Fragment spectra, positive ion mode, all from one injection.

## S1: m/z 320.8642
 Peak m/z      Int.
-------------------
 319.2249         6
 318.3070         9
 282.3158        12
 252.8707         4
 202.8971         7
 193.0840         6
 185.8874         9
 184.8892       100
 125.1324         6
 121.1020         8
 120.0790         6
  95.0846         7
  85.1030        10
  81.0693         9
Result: Reads as inorganic or metal-containing ion. Confidence 0.80. It comes off at 6.6 min.

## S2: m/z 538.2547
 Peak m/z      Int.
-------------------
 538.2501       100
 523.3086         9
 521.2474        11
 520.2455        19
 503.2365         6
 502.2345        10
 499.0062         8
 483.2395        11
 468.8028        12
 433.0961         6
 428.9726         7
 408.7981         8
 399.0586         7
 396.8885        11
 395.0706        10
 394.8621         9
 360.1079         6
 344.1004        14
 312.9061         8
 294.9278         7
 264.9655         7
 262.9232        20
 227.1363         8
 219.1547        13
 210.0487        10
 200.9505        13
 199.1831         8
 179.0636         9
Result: Precursor loses H2O to 520.2455, 2 H2O to 502.2345. It comes off at 4.7 min.

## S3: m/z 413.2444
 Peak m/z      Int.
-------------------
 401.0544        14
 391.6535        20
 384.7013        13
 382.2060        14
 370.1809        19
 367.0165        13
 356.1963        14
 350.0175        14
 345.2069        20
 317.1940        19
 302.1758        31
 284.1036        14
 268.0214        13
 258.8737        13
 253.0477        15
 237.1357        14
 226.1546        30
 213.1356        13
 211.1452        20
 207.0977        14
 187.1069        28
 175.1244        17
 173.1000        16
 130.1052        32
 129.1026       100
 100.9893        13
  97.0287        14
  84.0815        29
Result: By mass alone: 129.1026 C6H13N2O+, 97.0287 C5H5O2+, 84.0815 C5H10N+. Often a marker: 84.0815 (lysine or pipecolate immonium); isomers are possible. It comes off at 2.2 min.

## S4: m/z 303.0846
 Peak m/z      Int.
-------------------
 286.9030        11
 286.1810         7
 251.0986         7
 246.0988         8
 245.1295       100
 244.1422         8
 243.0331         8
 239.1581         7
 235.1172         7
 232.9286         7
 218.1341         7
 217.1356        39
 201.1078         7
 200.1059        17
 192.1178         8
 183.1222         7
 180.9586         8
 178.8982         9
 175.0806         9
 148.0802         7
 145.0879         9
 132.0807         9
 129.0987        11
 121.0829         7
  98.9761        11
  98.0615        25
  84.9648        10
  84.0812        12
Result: By mass alone: 132.0807 C9H10N+, 84.0812 C5H10N+. It comes off at 2.0 min.

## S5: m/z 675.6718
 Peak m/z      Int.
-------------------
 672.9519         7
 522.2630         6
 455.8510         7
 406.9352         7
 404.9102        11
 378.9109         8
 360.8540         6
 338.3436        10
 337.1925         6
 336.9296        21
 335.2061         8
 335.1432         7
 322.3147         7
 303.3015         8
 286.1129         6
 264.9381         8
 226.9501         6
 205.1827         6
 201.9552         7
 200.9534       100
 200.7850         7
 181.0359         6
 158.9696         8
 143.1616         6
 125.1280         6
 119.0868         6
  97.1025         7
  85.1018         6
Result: Ion formula probably C44H87N2O2+. Another ion of the same compound would help confirm this. Some main peaks are unassigned, so the spectrum may be mixed. It comes off at 6.5 min.

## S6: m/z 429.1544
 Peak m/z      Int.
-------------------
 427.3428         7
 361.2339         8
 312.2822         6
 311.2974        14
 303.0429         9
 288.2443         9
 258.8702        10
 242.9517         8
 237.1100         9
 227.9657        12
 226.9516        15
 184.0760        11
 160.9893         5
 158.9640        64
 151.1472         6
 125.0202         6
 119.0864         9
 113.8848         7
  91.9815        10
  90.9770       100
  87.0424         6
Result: By mass alone: 151.1472 C11H19+, 119.0864 C9H11+. It comes off at 6.3 min.

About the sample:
MS platform: maXis
Run type: medium control
Method: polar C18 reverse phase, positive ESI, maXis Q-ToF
Extract: methanol
Time: 72 h anaerobic incubation
Medium: fecal culture medium with bile salts
Strain: Propionibacterium acnes HL043PA1
Dataset: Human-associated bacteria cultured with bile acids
